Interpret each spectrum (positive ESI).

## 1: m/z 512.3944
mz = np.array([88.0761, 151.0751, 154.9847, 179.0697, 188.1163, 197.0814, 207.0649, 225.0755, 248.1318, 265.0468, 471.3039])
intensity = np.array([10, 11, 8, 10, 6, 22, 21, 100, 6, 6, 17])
ion = ["C4H10NO+", "C9H11O2+", "", "C10H11O3+", "", "C10H13O4+", "C11H11O4+", "C11H13O5+", "", "", ""]
Result: Ion formula probably C29H54NO6+. Estimated probability 0.74. It comes off at 7.4 min.

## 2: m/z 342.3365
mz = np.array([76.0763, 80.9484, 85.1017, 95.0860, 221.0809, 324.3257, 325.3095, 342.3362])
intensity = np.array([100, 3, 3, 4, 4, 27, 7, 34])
ion = ["C3H10NO+", "", "", "", "", "C21H42NO+ (H2O lost)", "C21H41O2+ (NH3 lost)", "C21H44NO2+ precursor"]
Result: [M+H]+ of C21H43NO2; a weak lead is N-(2-hydroxypropyl)octadecanamide, CCCCCCCCCCCCCCCCCC(=O)NCC(C)O or something close to it. Estimated probability 0.57. It comes off at 7.5 min.
Ranked candidates for C21H43NO2 [M+H]+: N-(2-hydroxypropyl)octadecanamide, CCCCCCCCCCCCCCCCCC(=O)NCC(C)O, p=0.57; not listed, p=0.43

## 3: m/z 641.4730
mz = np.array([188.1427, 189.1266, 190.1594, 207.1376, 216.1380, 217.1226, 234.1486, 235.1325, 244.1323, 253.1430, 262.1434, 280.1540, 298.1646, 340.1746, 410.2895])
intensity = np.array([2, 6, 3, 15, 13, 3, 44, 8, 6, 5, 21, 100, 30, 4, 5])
ion = ["", "C13H17O+", "", "C13H19O2+", "C14H18NO+", "", "C14H20NO2+", "C14H19O3+", "C15H18NO2+", "C14H21O4+", "C15H20NO3+", "C15H22NO4+", "C15H24NO5+", "", "C23H40NO5+"]
Result: Ion formula probably C35H65N2O8+. Estimated probability 0.67. It comes off at 7.6 min.

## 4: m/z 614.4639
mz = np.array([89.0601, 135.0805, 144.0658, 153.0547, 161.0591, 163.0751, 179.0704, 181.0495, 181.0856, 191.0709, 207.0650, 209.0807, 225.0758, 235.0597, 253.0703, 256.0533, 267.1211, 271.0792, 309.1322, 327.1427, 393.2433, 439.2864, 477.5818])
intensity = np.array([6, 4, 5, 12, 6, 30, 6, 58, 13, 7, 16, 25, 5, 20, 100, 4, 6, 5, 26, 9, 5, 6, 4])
ion = ["", "C9H11O+", "", "C8H9O3+", "C10H9O2+", "C10H11O2+", "C10H11O3+", "C9H9O4+", "C10H13O3+", "C11H11O3+", "C11H11O4+", "C11H13O4+", "C11H13O5+", "C12H11O5+", "C12H13O6+", "", "C14H19O5+", "C12H15O7+", "C16H21O6+", "C16H23O7+", "", "", ""]
Result: Ion formula probably C34H64NO8+. Estimated probability 0.53. It comes off at 7.6 min.
Ranked candidates for C34H60O8 [M+NH4]+: CCCCC(CC)COC(=O)C1CC(C(=O)OCC(CC)CCCC)C(C(=O)OCC(CC)CCCC)CC1C(=O)O, p=0.07; 4,5-bis(dodecoxycarbonyl)cyclohexane-1,2-dicarboxylic acid, CCCCCCCCCCCCOC(=O)C1CC(C(=O)O)C(C(=O)O)CC1C(=O)OCCCCCCCCCCCC, p=0.04; CC(C)CCCOC(=O)C1CC(C(=O)OCCCC(C)C)C(C(=O)OCCCC(C)C)CC1C(=O)OCCCC(C)C, p=0.03; CC(C)CCCCCCCCCOC(=O)C1CC(C(=O)O)C(C(=O)O)CC1C(=O)OCCCCCCCCCC(C)C, p=0.03; not listed, p=0.83

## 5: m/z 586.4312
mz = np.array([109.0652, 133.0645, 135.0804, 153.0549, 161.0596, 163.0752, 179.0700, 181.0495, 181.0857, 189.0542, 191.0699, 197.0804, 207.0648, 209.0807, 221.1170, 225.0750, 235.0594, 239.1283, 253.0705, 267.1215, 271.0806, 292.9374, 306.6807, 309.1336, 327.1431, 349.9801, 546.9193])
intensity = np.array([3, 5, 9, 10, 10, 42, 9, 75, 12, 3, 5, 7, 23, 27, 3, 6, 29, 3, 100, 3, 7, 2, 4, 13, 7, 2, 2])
ion = ["", "C9H9O+", "C9H11O+", "C8H9O3+", "C10H9O2+", "C10H11O2+", "C10H11O3+", "C9H9O4+", "C10H13O3+", "", "C11H11O3+", "C10H13O4+", "C11H11O4+", "C11H13O4+", "", "C11H13O5+", "C12H11O5+", "", "C12H13O6+", "", "C12H15O7+", "", "", "C16H21O6+", "", "", ""]
Result: C32H60NO8+; most likely C32H56O8 as [M+NH4]+. No structure assigned. Estimated probability 0.77. It comes off at 7.6 min.

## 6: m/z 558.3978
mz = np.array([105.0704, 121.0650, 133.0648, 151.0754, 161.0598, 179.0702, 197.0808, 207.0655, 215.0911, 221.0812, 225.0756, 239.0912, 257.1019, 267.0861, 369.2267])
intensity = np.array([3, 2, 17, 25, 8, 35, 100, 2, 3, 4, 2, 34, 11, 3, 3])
ion = ["", "", "C9H9O+", "C9H11O2+", "C10H9O2+", "C10H11O3+", "C10H13O4+", "", "", "C12H13O4+", "", "C12H15O5+", "C12H17O6+", "", ""]
Result: C30H56NO8+; most likely C30H52O8 as [M+NH4]+. No structure assigned. Estimated probability 0.84. It comes off at 7.6 min.

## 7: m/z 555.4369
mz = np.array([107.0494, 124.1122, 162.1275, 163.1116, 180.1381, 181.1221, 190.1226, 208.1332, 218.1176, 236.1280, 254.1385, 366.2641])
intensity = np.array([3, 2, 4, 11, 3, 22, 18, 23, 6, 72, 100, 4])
ion = ["", "", "", "C11H15O+", "", "C11H17O2+", "C12H16NO+", "C12H18NO2+", "C13H16NO2+", "C13H18NO3+", "C13H20NO4+", "C21H36NO4+"]
Result: Ion formula probably C31H59N2O6+. Estimated probability 0.57. It comes off at 7.6 min.

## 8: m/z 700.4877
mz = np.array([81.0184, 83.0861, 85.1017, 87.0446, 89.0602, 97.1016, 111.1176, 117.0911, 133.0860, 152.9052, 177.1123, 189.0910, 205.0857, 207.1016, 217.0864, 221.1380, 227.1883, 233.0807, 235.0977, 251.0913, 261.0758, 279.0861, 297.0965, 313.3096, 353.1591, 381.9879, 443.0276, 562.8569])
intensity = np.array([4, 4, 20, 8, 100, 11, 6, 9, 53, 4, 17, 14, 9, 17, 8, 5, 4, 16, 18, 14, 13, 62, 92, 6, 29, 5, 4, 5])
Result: Low-mass fragments fit 111.1176 C8H15+, 97.1016 C7H13+, 89.0602 C4H9O2+, 87.0446 C4H7O2+, 85.1017 C6H13+. Commonly read as 89.0602 (polyethylene glycol unit), though other structures fit. Ranked ion formulas (unconfirmed): C38H71NO8P+ (score 0.20, explains 100%); C36H72NNaO8P+ (score 0.12, explains 100%). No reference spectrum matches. It comes off at 7.6 min.

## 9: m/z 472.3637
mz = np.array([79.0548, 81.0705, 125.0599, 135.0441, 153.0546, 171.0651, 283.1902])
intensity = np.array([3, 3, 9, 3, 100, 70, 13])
ion = ["", "", "C7H9O2+", "", "C8H9O3+", "C8H11O4+", "C16H27O4+"]
Result: Ion formula probably C26H50NO6+. Estimated probability 0.56. It comes off at 7.6 min.

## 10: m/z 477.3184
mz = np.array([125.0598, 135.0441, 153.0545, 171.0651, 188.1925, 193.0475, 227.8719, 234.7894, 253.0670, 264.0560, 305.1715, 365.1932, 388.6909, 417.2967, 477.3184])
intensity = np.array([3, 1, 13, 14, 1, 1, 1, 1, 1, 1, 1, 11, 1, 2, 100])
ion = ["C7H9O2+", "C8H7O2+", "C8H9O3+", "C8H11O4+", "", "C8H10NaO4+", "", "", "C10H14NaO6+", "", "C16H26NaO4+", "C18H30NaO6+", "", "C24H42NaO4+ (C2H4O2 lost)", "C26H46NaO6+ precursor"]
Result: C26H46NaO6+; most likely C26H46O6 as [M+Na]+. No structure assigned. Estimated probability 0.89. It comes off at 7.6 min.
Ranked candidates for C26H46O6 [M+Na]+: CCCCC(CC)COC(=O)C1CCC(OC(C)=O)CC1C(=O)OCC(CC)CCCC (in silico), p=0.06; CCCCC(CC)COC(=O)C1CC(OC(C)=O)CC(C(=O)OCC(CC)CCCC)C1 (in silico), p=0.04; not listed, p=0.90

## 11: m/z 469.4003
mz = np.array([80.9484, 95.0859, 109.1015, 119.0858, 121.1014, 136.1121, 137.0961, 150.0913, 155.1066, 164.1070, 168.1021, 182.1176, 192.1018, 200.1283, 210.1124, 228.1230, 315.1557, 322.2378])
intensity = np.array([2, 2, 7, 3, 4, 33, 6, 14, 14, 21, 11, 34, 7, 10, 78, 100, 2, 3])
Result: Ranked ion formulas (unconfirmed): C27H53N2O4+ (score 0.58, explains 91%). The first would be C27H52N2O4 as [M+H]+. Assuming C27H53N2O4+: fragment formulas: 228.1230 C11H18NO4+, 210.1124 C11H16NO3+, 200.1283 C10H18NO3+, 192.1018 C11H14NO2+, 182.1176 C10H16NO2+, 168.1021 C9H14NO2+, 164.1070 C10H14NO+, 155.1066 C9H15O2+, 150.0913 C9H12NO+, 137.0961 C9H13O+, 136.1121 C9H14N+, 121.1014 C9H13+, 109.1015 C8H13+. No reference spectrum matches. It comes off at 7.7 min.

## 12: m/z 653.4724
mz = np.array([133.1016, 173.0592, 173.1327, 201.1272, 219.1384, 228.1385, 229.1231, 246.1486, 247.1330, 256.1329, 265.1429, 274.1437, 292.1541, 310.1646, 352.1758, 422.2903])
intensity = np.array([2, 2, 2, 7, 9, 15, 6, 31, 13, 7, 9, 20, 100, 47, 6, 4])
ion = ["", "", "", "C14H17O+", "C14H19O2+", "C15H18NO+", "C15H17O2+", "C15H20NO2+", "C15H19O3+", "C16H18NO2+", "C15H21O4+", "C16H20NO3+", "C16H22NO4+", "C16H24NO5+", "C18H26NO6+", ""]
Result: Ion formula probably C36H65N2O8+. Estimated probability 0.70. It comes off at 7.7 min.

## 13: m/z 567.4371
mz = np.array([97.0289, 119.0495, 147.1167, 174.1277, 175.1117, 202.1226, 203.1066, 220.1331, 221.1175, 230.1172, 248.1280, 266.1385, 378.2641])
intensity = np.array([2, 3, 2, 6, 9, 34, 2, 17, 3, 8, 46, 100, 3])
ion = ["", "", "", "C12H16N+", "C12H15O+", "C13H16NO+", "", "C13H18NO2+", "", "C14H16NO2+", "C14H18NO3+", "C14H20NO4+", ""]
Result: Ion formula probably C32H59N2O6+. Estimated probability 0.66. It comes off at 7.7 min.

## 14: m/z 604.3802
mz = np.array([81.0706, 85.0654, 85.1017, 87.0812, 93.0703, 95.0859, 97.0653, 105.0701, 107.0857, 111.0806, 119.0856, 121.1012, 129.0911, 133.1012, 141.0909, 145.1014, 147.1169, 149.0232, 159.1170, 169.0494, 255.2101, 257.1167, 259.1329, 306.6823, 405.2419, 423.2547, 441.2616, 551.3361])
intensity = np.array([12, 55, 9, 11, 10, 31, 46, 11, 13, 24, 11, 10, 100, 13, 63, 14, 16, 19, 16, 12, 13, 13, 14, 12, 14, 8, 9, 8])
ion = ["C6H9+", "C5H9O+", "C6H13+", "C5H11O+", "C7H9+", "C7H11+", "C6H9O+", "C8H9+", "C8H11+", "C7H11O+", "C9H11+", "C9H13+", "C7H13O2+", "C10H13+", "C8H13O2+", "C11H13+", "C11H15+", "C8H5O3+", "C12H15+", "C8H9O4+", "C19H27+", "C16H17O3+", "C16H19O3+", "", "", "", "C27H37O5+", "C34H47O6+ (2 H2O + NH3 lost)"]
Result: Tentatively Tetronomycin, C=C1OC(=O)C(C(=O)C(C)C2C(C)CCCC2C=C(CO)C2OC(C=CCC3CCC(C(C)OC)O3)CCC2C)=C1O (C34H50O8, [M+NH4]+). Estimated probability 0.62. It comes off at 7.7 min.
Ranked candidates for C34H50O8 [M+NH4]+: Tetronomycin, C=C1OC(=O)C(C(=O)C(C)C2C(C)CCCC2C=C(CO)C2OC(C=CCC3CCC(C(C)OC)O3)CCC2C)=C1O, p=0.62; not listed, p=0.38

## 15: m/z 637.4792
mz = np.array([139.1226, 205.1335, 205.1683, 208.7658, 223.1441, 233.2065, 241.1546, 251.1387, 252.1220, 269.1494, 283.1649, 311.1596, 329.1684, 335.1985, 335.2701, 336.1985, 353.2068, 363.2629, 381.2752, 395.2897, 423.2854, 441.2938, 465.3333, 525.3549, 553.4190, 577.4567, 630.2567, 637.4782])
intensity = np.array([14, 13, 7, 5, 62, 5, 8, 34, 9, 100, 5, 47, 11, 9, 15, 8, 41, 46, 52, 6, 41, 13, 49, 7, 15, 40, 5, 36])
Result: Neutral losses: C2H4O2 to 577.4567. Low-mass fragments fit 139.1226 C8H15N2+. Ranked ion formulas (unconfirmed): C36H65N2O7+ (score 0.19, explains 100%). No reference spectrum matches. It comes off at 7.7 min.

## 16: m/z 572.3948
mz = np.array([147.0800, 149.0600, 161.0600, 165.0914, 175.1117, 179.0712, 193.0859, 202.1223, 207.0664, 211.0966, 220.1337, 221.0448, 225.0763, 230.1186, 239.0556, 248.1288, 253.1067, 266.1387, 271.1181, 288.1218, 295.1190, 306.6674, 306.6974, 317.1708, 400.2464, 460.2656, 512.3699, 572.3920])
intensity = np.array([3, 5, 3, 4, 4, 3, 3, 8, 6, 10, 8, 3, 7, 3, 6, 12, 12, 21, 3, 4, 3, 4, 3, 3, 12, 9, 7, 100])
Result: Ranked ion formulas (unconfirmed): C34H54NO6+ (score 0.58, explains 87%). Assuming C34H54NO6+: peaks explained: 512.3699 C32H50NO4+, 400.2464 C24H34NO4+, 295.1190 C15H19O6+, 288.1218 C16H18NO4+, 271.1181 C13H19O6+, 266.1387 C14H20NO4+, 253.1067 C13H17O5+, 248.1288 C14H18NO3+, 239.0556 C11H11O6+, 230.1186 C14H16NO2+, 225.0763 C11H13O5+, 221.0448 C11H9O5+, 220.1337 C13H18NO2+, 211.0966 C11H15O4+, 207.0664 C11H11O4+, 202.1223 C13H16NO+, 193.0859 C11H13O3+, 179.0712 C10H11O3+, 175.1117 C12H15O+, 165.0914 C10H13O2+, 161.0600 C10H9O2+, 149.0600 C9H9O2+, 147.0800 C10H11O+. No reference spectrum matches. It comes off at 7.8 min.

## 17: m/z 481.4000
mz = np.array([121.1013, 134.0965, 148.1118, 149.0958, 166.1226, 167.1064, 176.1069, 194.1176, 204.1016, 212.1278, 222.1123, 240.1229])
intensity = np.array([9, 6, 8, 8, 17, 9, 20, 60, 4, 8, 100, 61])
ion = ["C9H13+", "C9H12N+", "C10H14N+", "C10H13O+", "C10H16NO+", "C10H15O2+", "C11H14NO+", "C11H16NO2+", "C12H14NO2+", "C11H18NO3+", "C12H16NO3+", "C12H18NO4+"]
Result: C28H53N2O4+; most likely C28H49NO4 as [M+NH4]+. No structure assigned. Estimated probability 0.78. It comes off at 7.8 min.

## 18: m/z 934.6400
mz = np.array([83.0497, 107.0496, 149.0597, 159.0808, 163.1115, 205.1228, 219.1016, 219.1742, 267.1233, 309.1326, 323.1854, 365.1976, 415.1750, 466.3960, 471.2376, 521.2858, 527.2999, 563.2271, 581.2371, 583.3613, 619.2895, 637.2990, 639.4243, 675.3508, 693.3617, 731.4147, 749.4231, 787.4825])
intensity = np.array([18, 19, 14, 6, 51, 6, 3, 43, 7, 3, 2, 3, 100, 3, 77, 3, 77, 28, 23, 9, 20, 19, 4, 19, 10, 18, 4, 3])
ion = ["C5H7O+", "C7H7O+ hydroxybenzyl", "C9H9O2+", "C11H11O+", "C11H15O+", "C13H17O2+", "", "C15H23O+", "C14H19O5+", "", "", "", "C23H27O7+", "", "C27H35O7+", "", "C31H43O7+", "", "C32H37O10+", "C35H51O7+", "", "C36H45O10+", "C39H59O7+", "", "C40H53O10+", "", "", ""]
Result: [M+NH4]+ of C56H84O10, probably CC(C)(C)c1cc(CCC(=O)OCC(CO)(COC(=O)CCc2cc(C(C)(C)C)c(O)c(C(C)(C)C)c2)COC(=O)CCc2cc(C(C)(C)C)c(O)c(C(C)(C)C)c2)cc(C(C)(C)C)c1O. Estimated probability 0.75. It comes off at 7.8 min.
Ranked candidates for C56H84O10 [M+NH4]+: CC(C)(C)c1cc(CCC(=O)OCC(CO)(COC(=O)CCc2cc(C(C)(C)C)c(O)c(C(C)(C)C)c2)COC(=O)CCc2cc(C(C)(C)C)c(O)c(C(C)(C)C)c2)cc(C(C)(C)C)c1O, p=0.75; not listed, p=0.25

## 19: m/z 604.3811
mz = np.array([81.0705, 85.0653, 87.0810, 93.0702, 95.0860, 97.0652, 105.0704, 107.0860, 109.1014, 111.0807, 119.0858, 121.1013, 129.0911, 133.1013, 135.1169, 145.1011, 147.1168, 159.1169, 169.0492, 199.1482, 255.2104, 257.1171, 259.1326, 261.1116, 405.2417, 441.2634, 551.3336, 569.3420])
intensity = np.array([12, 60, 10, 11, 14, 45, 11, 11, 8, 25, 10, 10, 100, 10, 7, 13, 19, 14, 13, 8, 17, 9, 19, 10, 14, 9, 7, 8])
ion = ["C6H9+", "C5H9O+", "C5H11O+", "C7H9+", "C7H11+", "C6H9O+", "C8H9+", "C8H11+", "C8H13+", "C7H11O+", "C9H11+", "C9H13+", "C7H13O2+", "C10H13+", "C10H15+", "C11H13+", "C11H15+", "C12H15+", "C8H9O4+", "C15H19+", "C19H27+", "C16H17O3+", "C16H19O3+", "C15H17O4+", "", "C27H37O5+", "C34H47O6+ (2 H2O + NH3 lost)", ""]
Result: Tentatively Tetronomycin, C=C1OC(=O)C(C(=O)C(C)C2C(C)CCCC2C=C(CO)C2OC(C=CCC3CCC(C(C)OC)O3)CCC2C)=C1O (C34H50O8, [M+NH4]+). Estimated probability 0.65. It comes off at 8.3 min.
Ranked candidates for C34H50O8 [M+NH4]+: Tetronomycin, C=C1OC(=O)C(C(=O)C(C)C2C(C)CCCC2C=C(CO)C2OC(C=CCC3CCC(C(C)OC)O3)CCC2C)=C1O, p=0.65; not listed, p=0.35

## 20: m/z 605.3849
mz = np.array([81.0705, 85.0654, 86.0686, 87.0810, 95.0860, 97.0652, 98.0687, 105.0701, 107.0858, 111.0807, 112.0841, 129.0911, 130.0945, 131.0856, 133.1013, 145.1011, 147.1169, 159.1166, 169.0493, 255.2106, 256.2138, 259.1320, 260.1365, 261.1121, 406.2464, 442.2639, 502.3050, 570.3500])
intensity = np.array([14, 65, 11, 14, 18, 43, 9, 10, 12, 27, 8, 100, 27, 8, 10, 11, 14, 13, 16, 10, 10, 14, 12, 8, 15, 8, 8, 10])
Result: Ion formula probably C34H54NO8+. What was isolated is the M+1 isotope of that ion. Estimated probability 0.53. It comes off at 8.4 min.

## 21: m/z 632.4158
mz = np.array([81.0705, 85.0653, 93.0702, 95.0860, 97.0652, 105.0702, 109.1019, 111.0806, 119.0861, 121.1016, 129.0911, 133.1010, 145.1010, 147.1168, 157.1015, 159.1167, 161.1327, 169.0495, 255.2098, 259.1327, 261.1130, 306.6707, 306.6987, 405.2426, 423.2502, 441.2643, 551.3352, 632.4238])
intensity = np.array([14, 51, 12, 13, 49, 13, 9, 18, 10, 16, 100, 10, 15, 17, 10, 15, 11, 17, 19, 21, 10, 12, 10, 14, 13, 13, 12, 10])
ion = ["C6H9+", "C5H9O+", "C7H9+", "C7H11+", "C6H9O+", "C8H9+", "C8H13+", "C7H11O+", "C9H11+", "C9H13+", "C7H13O2+", "C10H13+", "C11H13+", "C11H15+", "C12H13+", "C12H15+", "C12H17+", "C8H9O4+", "C19H27+", "C16H19O3+", "C15H17O4+", "", "", "", "", "C27H37O5+", "C34H47O6+ (C2H11NO2 lost)", ""]
Result: Ion formula probably C36H58NO8+. Estimated probability 0.63. It comes off at 8.7 min.

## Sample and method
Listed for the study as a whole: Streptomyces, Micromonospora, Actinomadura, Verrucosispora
Instrument: Q Exactive
Run details: extract: ethyl acetate; time: 7 days; material: bacterial culture crude extract; medium: medium A1; method: Q Exactive, C18, positive mode; strain: PTE-085
Title: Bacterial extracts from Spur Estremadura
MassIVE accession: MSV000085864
